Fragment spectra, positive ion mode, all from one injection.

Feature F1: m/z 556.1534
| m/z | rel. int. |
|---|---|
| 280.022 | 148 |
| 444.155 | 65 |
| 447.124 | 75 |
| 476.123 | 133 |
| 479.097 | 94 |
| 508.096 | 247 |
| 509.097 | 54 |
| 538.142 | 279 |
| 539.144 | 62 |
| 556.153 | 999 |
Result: Neutral losses: H2O to 538.142. Tentative formulas, best first: C31H27NO7P+, score 0.09. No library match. Retention time: 406 s.

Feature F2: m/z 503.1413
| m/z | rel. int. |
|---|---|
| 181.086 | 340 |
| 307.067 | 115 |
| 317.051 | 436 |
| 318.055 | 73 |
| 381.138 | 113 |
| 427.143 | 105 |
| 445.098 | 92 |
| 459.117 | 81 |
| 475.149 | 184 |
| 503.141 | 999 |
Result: Ion C23H27N4O5S2+, likely [M+H]+ of C23H26N4O5S2; structure open. Confidence 0.70. Retention time: 408 s.
Annotated peaks: 181.086 C10H13O3+; 445.098 C20H21N4O4S2+ loss of C3H6O; 459.117 C21H23N4O4S2+ loss of C2H4O; 503.141 precursor

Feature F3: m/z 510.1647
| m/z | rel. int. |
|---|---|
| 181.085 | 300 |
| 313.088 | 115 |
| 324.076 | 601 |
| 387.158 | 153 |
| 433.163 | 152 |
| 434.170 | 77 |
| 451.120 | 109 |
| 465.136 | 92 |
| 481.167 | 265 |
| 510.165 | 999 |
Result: Probably not a sample metabolite as such: calcium adduct ion, CaC17H34N4O9S+. Confidence 0.57. Retention time: 409 s.

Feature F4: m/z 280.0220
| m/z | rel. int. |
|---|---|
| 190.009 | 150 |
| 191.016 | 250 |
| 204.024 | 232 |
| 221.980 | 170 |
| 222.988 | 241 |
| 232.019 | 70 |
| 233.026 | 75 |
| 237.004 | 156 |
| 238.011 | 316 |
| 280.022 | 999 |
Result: Neutral losses: C2H2O to 238.011, CH4S to 232.019. Formula: undetermined. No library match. Retention time: 409 s.

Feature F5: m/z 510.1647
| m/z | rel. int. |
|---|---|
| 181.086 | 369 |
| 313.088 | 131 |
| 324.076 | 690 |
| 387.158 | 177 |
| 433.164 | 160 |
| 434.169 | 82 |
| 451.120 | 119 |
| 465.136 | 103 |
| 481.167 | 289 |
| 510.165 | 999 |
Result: Probably not a sample metabolite as such: calcium adduct ion, CaC17H34N4O9S+. Confidence 0.57. Retention time: 410 s.

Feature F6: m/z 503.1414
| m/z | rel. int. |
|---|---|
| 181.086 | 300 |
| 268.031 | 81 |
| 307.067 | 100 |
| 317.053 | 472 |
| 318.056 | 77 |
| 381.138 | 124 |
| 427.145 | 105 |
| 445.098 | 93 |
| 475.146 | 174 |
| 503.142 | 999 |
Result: Best ion formula, uncertain: C23H27N4O5S2+. Confidence 0.71. Retention time: 411 s.
Annotated peaks: 181.086 C10H13O3+; 268.031 C8H14NO5S2+; 445.098 C20H21N4O4S2+ loss of C3H6O; 475.146 C22H27N4O4S2+ loss of CO; 503.142 precursor

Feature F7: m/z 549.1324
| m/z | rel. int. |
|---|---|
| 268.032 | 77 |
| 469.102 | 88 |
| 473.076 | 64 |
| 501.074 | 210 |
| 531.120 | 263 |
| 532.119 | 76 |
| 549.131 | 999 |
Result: Neutral losses: H2O to 531.120. Tentative formulas, best first: C28H25N2O8S+, score 0.19. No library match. Retention time: 416 s.

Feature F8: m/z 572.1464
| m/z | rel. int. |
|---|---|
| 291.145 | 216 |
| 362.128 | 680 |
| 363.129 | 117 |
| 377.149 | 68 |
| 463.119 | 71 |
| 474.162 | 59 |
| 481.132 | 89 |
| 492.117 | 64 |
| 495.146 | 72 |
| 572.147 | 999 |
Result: Tentative formulas, best first: C28H25F3N3O5S+, score 0.37. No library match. Retention time: 426 s.

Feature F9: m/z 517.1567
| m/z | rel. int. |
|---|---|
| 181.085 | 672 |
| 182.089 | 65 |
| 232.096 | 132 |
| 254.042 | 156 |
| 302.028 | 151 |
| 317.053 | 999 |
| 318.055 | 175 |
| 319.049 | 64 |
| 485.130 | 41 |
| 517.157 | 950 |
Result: Ion C24H29N4O5S2+, likely [M+H]+ of C24H28N4O5S2; structure open. Confidence 0.70. Retention time: 435 s.
Annotated peaks: 181.085 C10H13O3+; 232.096 C13H14NO3+; 302.028 C15H12NO2S2+; 319.049 C13H11N4O4S+ loss of C11H18OS; 485.130 C23H25N4O4S2+ loss of CH4O; 517.157 precursor

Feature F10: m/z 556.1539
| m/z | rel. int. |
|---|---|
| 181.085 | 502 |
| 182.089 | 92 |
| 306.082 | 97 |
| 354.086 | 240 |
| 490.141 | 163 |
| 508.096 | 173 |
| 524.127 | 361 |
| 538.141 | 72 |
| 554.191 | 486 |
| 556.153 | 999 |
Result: Neutral losses: H2O to 538.141, CH4O to 524.127. Formula: undetermined. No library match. Retention time: 438 s.

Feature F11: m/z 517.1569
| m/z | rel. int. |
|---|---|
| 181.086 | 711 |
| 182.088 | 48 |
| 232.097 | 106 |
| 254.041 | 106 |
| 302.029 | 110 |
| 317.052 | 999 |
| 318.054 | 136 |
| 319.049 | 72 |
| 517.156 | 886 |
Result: Ion C24H29N4O5S2+, likely [M+H]+ of C24H28N4O5S2; structure open. Confidence 0.70. Retention time: 447 s.
Annotated peaks: 181.086 C10H13O3+; 232.097 C13H14NO3+; 254.041 C10H12N3OS2+; 302.029 C15H12NO2S2+; 319.049 C13H11N4O4S+ loss of C11H18OS; 517.156 precursor

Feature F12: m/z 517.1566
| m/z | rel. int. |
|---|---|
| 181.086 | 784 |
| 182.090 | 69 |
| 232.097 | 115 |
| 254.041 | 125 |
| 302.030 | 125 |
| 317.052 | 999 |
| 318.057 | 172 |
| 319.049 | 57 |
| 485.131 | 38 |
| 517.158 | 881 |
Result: Ion C24H29N4O5S2+, likely [M+H]+ of C24H28N4O5S2; structure open. Confidence 0.70. Retention time: 450 s.
Annotated peaks: 181.086 C10H13O3+; 232.097 C13H14NO3+; 254.041 C10H12N3OS2+; 302.030 C15H12NO2S2+; 317.052 C14H13N4OS2+; 319.049 C13H11N4O4S+ loss of C11H18OS; 517.158 precursor

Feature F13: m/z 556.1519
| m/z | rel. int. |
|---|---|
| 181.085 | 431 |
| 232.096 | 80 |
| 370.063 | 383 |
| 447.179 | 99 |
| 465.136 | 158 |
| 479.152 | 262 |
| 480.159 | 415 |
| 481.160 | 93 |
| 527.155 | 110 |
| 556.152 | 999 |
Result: Formula: undetermined. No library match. Retention time: 452 s.

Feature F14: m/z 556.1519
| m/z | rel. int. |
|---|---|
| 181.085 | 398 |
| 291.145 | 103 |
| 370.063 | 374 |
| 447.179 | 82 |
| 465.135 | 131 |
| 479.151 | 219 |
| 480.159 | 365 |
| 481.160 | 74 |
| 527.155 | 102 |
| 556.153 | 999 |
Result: Formula: undetermined. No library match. Retention time: 453 s.

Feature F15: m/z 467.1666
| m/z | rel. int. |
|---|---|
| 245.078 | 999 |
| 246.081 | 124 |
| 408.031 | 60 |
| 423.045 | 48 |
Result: Best ion formula, uncertain: C24H28NaO8+. Confidence 0.77. Retention time: 472 s.
Annotated peaks: 245.078 C12H14NaO4+

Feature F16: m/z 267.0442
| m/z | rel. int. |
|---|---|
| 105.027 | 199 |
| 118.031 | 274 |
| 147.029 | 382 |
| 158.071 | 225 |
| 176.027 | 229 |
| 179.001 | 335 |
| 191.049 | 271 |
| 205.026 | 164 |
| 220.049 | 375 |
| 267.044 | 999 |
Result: Formula: undetermined. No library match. Retention time: 474 s.

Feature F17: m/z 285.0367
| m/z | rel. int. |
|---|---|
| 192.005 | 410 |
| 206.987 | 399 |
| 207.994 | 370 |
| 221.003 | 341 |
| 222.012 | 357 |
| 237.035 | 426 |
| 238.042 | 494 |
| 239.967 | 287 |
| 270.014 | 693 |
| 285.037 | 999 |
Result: Formula: undetermined. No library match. Retention time: 485 s.

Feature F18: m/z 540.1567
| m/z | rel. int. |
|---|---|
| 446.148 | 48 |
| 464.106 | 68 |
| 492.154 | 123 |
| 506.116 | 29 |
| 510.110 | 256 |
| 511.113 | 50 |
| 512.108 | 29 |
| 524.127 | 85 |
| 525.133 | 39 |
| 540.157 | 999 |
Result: Neutral losses: CH4S to 492.154. Formula: undetermined. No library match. Retention time: 486 s.

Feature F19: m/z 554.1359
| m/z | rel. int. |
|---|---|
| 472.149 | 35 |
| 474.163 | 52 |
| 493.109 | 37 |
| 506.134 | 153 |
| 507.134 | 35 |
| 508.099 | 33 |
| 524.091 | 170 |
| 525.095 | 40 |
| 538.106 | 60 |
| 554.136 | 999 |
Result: Neutral losses: CH4S to 506.134. Formula: undetermined. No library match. Retention time: 487 s.

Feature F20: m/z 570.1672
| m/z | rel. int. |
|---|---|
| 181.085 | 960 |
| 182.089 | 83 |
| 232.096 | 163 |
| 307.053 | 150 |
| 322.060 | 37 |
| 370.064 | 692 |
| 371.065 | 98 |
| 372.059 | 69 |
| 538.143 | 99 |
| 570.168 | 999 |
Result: Formula: undetermined. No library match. Retention time: 487 s.

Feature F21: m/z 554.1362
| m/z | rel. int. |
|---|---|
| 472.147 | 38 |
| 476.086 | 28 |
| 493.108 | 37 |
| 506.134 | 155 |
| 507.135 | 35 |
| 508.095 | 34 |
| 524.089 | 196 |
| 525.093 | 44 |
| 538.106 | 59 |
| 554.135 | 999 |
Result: Neutral losses: C2H6O to 508.095, CH4S to 506.134, C6H6 to 476.086. Formula: undetermined. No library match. Retention time: 488 s.

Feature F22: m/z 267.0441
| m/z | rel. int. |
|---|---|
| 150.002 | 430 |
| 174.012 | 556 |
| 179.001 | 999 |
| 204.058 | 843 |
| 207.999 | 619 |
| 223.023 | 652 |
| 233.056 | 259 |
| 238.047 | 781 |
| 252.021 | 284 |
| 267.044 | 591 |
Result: Likely metal adduct ion. Confidence 0.77. Retention time: 489 s.

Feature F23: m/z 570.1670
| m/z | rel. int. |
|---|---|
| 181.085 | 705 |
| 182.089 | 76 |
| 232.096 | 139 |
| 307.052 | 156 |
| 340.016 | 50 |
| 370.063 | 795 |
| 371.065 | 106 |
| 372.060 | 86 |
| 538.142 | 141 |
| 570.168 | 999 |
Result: Neutral losses: CH4O to 538.142. Formula: undetermined. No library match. Retention time: 493 s.

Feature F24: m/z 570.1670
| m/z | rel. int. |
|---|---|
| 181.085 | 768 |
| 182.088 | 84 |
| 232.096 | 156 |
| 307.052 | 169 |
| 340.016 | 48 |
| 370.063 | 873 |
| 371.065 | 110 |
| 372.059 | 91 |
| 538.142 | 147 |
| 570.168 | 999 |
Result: Neutral losses: CH4O to 538.142. Formula: undetermined. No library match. Retention time: 495 s.

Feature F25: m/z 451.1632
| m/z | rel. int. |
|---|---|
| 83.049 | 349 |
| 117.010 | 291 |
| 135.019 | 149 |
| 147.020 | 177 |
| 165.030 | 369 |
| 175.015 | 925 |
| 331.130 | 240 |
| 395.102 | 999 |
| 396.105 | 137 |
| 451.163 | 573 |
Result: Best ion formula, uncertain: C19H33O8P2+. Confidence 0.61. Retention time: 495 s.
Annotated peaks: 83.049 C5H7O+; 135.019 C4H8O3P+; 147.020 C5H8O3P+; 165.030 C5H10O4P+; 175.015 C6H8O4P+; 395.102 C15H25O8P2+ loss of C4H8; 451.163 precursor

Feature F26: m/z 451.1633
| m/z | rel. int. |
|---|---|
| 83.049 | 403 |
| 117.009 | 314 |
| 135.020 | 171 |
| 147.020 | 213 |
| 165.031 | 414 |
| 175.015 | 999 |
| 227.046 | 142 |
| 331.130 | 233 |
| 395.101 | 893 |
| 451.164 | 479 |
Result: Best ion formula, uncertain: C19H33O8P2+. Confidence 0.61. Retention time: 497 s.
Annotated peaks: 83.049 C5H7O+; 135.020 C4H8O3P+; 147.020 C5H8O3P+; 165.031 C5H10O4P+; 175.015 C6H8O4P+; 227.046 C10H12O4P+; 395.101 C15H25O8P2+ loss of C4H8; 451.164 precursor

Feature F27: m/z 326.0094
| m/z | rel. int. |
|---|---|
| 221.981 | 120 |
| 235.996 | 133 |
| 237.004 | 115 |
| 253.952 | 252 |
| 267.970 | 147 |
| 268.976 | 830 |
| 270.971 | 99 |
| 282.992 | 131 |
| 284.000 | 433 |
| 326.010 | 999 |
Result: Likely inorganic or metal-containing ion. Confidence 0.80. Retention time: 513 s.

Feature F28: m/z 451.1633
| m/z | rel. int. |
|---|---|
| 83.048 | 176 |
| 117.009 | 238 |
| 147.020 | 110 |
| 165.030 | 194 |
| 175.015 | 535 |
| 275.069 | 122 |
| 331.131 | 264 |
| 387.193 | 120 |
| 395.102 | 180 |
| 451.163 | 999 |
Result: Best ion formula, uncertain: C19H33O8P2+. Confidence 0.61. Retention time: 516 s.
Annotated peaks: 83.048 C5H7O+; 147.020 C5H8O3P+; 165.030 C5H10O4P+; 175.015 C6H8O4P+; 395.102 C15H25O8P2+ loss of C4H8; 451.163 precursor

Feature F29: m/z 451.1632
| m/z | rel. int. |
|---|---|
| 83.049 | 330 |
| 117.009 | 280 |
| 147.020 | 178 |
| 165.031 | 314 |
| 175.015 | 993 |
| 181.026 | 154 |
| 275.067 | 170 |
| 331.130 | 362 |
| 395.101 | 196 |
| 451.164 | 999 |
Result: Best ion formula, uncertain: C19H33O8P2+. Confidence 0.61. Retention time: 517 s.
Annotated peaks: 83.049 C5H7O+; 147.020 C5H8O3P+; 165.031 C5H10O4P+; 175.015 C6H8O4P+; 181.026 C5H10O5P+; 395.101 C15H25O8P2+ loss of C4H8; 451.164 precursor

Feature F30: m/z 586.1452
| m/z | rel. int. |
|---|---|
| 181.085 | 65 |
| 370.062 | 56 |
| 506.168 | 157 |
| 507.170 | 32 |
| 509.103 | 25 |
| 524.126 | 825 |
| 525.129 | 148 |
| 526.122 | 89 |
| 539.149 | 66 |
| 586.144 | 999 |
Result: Neutral losses: C2H4O2 to 526.122. Tentative formulas, best first: C21H34NO14P2+, score 0.10. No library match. Retention time: 523 s.

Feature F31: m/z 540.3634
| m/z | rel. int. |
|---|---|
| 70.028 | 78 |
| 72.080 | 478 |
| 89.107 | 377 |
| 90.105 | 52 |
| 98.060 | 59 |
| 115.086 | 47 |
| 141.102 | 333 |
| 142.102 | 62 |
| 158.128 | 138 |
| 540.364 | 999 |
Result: Small ions: 115.086 C5H11N2O+, 89.107 C4H13N2+, 72.080 C4H10N+, 70.028 C3H4NO+. Tentative formulas, best first: C28H50N3O7+, score 0.30. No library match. Retention time: 541 s.

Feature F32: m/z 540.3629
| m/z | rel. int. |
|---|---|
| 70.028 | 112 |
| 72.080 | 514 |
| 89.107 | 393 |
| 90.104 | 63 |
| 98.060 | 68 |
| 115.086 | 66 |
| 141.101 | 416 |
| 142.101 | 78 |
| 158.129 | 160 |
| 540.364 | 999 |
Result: Small ions: 115.086 C5H11N2O+, 89.107 C4H13N2+, 72.080 C4H10N+, 70.028 C3H4NO+. Tentative formulas, best first: C28H50N3O7+, score 0.20. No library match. Retention time: 544 s.

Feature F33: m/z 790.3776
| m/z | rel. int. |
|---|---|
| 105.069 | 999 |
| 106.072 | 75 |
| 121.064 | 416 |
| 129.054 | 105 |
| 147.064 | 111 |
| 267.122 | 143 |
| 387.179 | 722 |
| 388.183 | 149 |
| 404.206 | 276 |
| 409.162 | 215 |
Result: Best ion formula, uncertain: C44H56NO12+. This ion alone may not settle the call. Confidence 0.59. Retention time: 548 s.
Annotated peaks: 105.069 C8H9+; 121.064 C8H9O+; 129.054 C6H9O3+; 147.064 C6H11O4+; 267.122 C14H19O5+; 387.179 C22H27O6+; 404.206 C22H30NO6+; 409.162 C24H25O6+

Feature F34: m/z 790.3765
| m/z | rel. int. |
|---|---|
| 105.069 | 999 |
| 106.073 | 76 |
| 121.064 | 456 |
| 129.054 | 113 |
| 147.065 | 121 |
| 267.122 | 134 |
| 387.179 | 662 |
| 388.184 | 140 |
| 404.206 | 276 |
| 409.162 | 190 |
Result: Best ion formula, uncertain: C44H56NO12+. This ion alone may not settle the call. Confidence 0.75. Retention time: 549 s.
Annotated peaks: 105.069 C8H9+; 121.064 C8H9O+; 129.054 C6H9O3+; 147.065 C6H11O4+; 267.122 C14H19O5+; 387.179 C22H27O6+; 404.206 C22H30NO6+; 409.162 C24H25O6+

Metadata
Species: Burkholderia cenocepacia
Acquired on: impact II
Preparation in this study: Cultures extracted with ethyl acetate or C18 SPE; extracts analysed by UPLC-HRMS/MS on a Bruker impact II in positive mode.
Extract: ethyl acetate
Genotype: wild type
Medium: M9 minimal medium
Method: positive mode, impact II
Strain: J2315
Data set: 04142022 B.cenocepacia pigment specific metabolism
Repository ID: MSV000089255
